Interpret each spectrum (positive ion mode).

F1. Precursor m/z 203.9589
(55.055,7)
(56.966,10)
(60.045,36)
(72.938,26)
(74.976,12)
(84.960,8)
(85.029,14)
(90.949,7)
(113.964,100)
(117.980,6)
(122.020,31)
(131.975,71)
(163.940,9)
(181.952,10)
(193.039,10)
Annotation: Reads as inorganic or metal-containing ion. (p = 0.80). RT 5.7 min.

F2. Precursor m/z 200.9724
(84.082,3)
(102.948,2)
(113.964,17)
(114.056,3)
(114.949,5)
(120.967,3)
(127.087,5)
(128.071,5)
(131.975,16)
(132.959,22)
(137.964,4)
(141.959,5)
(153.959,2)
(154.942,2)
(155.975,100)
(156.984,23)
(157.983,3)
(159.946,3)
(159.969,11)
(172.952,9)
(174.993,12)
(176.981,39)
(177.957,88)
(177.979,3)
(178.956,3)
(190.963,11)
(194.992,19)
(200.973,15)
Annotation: Reads as inorganic or metal-containing ion. (p = 0.80). RT 5.7 min.

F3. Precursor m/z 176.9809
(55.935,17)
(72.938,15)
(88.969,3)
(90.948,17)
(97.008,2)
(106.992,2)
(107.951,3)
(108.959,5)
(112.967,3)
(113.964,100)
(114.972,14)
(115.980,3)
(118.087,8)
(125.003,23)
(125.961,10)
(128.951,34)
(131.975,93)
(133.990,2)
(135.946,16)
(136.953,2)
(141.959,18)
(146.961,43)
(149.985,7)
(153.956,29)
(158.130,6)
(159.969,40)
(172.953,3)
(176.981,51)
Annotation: Reads as inorganic or metal-containing ion. (p = 0.80). RT 5.7 min.

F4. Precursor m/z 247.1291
(72.082,100) "C4H10N+ valine immonium"
(84.045,40) "C4H6NO+"
(94.899,2)
(118.087,56) "C5H12NO2+ (*NC(C(=O)O)C(C)C)"
(125.978,2)
(130.050,24) "C5H8NO3+ (*C(=O)CCC(N)C(=O)O)"
(156.102,3)
(184.097,27) "C9H14NO3+ loss of CH5NO2"
(224.928,3)
(228.915,3)
(230.103,11) "C10H16NO5+ loss of NH3"
Annotation: Likely gamma-glutamylvaline, CC(C)C(NC(=O)CCC(N)C(=O)O)C(=O)O (C10H18N2O5, [M+H]+). Class: Carboxylic acids and derivatives. (p = 0.71). RT 5.7 min.
Ranked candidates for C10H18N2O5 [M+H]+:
gamma-glutamylvaline, CC(C)C(NC(=O)CCC(N)C(=O)O)C(=O)O: 0.71
2-amino-5-[[(1S)-1-carboxybutyl]amino]-5-oxopentanoic acid, CCCC(NC(=O)CCC(N)C(=O)O)C(=O)O: 0.04
not listed: 0.25

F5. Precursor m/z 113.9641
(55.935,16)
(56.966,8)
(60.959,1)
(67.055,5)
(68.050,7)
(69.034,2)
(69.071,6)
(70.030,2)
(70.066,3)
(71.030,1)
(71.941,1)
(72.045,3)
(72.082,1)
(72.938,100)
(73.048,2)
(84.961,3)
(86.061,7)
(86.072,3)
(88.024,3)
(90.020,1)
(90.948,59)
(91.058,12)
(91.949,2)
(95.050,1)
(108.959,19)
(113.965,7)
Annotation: Probably not a sample metabolite as such: iron adduct ion, FeC2H4NO+. (p = 0.97). RT 5.7 min.

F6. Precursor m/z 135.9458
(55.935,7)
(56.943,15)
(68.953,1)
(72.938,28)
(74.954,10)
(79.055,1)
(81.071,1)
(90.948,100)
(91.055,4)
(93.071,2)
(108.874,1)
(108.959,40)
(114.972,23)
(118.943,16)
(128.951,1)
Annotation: Reads as inorganic or metal-containing ion. (p = 0.80). RT 5.8 min.

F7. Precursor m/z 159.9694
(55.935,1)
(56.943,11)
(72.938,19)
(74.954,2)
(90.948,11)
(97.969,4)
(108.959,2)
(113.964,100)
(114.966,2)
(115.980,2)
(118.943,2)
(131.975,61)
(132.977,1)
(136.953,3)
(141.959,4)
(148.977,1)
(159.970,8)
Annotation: Reads as inorganic or metal-containing ion. (p = 0.80). RT 5.8 min.

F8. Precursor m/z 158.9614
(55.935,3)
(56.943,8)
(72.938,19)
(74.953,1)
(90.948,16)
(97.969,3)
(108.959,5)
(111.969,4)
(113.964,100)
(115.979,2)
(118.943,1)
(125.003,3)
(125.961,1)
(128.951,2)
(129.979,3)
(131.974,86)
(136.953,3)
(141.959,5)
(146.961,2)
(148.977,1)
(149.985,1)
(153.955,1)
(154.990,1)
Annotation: Reads as inorganic or metal-containing ion. (p = 0.80). RT 5.8 min.

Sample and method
Species: Equus caballus
Sample: method: dd-MS2 acquisition; material: blood plasma; health: equine metabolic syndrome
Dataset: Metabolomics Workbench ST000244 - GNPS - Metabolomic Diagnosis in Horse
Keywords: Metabolomics Workbench, ST000244, comparison
